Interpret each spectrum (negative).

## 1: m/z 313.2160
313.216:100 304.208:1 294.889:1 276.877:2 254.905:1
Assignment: Tentative composition C21H29O2-. A better scan would help confirm this. RT 92 s. Collision energy 30.

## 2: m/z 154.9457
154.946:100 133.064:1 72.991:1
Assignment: Reads as inorganic or metal-containing ion. A better scan would help confirm this. Estimated probability 0.78. RT 94 s. Collision energy 30.

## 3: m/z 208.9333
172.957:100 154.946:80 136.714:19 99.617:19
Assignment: The ion is C7H4Cl3O-. A better scan would help confirm this. RT 95 s. Collision energy 30.

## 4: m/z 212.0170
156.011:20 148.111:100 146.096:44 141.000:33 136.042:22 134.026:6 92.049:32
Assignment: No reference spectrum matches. No confident formula. The spectrum may be mixed. RT 96 s. Collision energy 30.

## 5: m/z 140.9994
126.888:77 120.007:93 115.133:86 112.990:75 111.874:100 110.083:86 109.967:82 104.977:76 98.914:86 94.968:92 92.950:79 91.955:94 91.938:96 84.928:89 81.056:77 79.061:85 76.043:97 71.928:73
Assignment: Reads as inorganic or metal-containing ion. Estimated probability 0.65. The spectrum may be mixed. RT 96 s. Collision energy 30.

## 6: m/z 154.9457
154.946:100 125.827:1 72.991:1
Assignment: Reads as inorganic or metal-containing ion. A better scan would help confirm this. Estimated probability 0.78. RT 98 s. Collision energy 30.

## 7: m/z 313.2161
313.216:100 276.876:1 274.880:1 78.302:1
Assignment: Tentative composition C21H29O2-. A better scan would help confirm this. RT 99 s. Collision energy 30.

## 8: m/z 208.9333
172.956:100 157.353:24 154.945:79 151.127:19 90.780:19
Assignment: Reads as inorganic or metal-containing ion. Estimated probability 0.80. RT 99 s. Collision energy 30.

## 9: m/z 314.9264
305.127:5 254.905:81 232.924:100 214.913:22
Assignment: Reads as inorganic or metal-containing ion. Estimated probability 0.80. RT 101 s. Collision energy 30.

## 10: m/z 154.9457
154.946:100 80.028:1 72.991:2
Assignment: Reads as inorganic or metal-containing ion. A better scan would help confirm this. Estimated probability 0.78. RT 101 s. Collision energy 30.

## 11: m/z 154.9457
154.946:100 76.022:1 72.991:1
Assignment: Reads as inorganic or metal-containing ion. A better scan would help confirm this. Estimated probability 0.78. RT 104 s. Collision energy 30.

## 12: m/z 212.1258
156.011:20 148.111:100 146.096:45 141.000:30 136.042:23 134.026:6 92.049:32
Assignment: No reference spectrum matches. No confident formula. The spectrum may be mixed. RT 109 s. Collision energy 30.

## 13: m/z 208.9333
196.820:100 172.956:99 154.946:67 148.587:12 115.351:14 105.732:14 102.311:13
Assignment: The ion is C7H4Cl3O-. A better scan would help confirm this. RT 109 s. Collision energy 30.

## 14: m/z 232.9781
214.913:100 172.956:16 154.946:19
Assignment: Reads as inorganic or metal-containing ion. Estimated probability 0.80. The spectrum may be mixed. RT 111 s. Collision energy 30.

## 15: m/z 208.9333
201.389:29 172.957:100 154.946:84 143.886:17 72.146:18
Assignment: The ion is C7H4Cl3O-. A better scan would help confirm this. RT 111 s. Collision energy 30.

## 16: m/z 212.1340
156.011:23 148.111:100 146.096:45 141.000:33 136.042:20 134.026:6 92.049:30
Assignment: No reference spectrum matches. No confident formula. The spectrum may be mixed. RT 111 s. Collision energy 30.

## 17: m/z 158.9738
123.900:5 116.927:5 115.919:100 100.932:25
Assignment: Reads as inorganic or metal-containing ion. Estimated probability 0.80. RT 112 s. Collision energy 30.

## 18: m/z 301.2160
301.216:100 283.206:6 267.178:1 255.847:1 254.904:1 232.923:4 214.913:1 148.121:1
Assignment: Tentative composition C20H29O2-. A better scan would help confirm this. RT 116 s. Collision energy 30.

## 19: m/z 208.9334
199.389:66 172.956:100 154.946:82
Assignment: Tentative composition C7H4Cl3O-. A better scan would help confirm this. Estimated probability 0.89. RT 126 s. Collision energy 30.
Assigned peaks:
  172.956 = C7H3Cl2O- loss of HCl

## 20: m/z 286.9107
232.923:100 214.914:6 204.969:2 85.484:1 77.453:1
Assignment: Reads as metal adduct ion. Estimated probability 0.62. RT 126 s. Collision energy 30.

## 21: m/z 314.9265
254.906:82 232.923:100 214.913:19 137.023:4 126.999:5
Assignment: Reads as inorganic or metal-containing ion. Estimated probability 0.80. RT 128 s. Collision energy 30.

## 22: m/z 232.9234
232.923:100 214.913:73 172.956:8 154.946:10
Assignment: Reads as inorganic or metal-containing ion. Estimated probability 0.80. RT 130 s. Collision energy 30.

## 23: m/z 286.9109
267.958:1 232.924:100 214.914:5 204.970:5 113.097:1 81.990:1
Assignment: Reads as metal adduct ion. Estimated probability 0.62. RT 130 s. Collision energy 30.

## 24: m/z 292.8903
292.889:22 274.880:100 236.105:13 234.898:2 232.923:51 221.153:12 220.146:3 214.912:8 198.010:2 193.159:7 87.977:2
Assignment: Reads as inorganic or metal-containing ion. Estimated probability 0.80. RT 134 s. Collision energy 30.

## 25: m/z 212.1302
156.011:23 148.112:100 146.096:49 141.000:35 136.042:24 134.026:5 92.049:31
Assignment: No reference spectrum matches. No confident formula. Mass differences fit CH2O2 + H2O to 148.112. The spectrum may be mixed. RT 134 s. Collision energy 30.

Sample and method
Sample origin: Homo sapiens
Acquired on: Thermo Q Exactive Plus Orbitrap
Time: time point 1
Method: CSH, negative mode
Material: jejunum lumen supernatant
Sample metadata: factor: Time point 1
Dataset: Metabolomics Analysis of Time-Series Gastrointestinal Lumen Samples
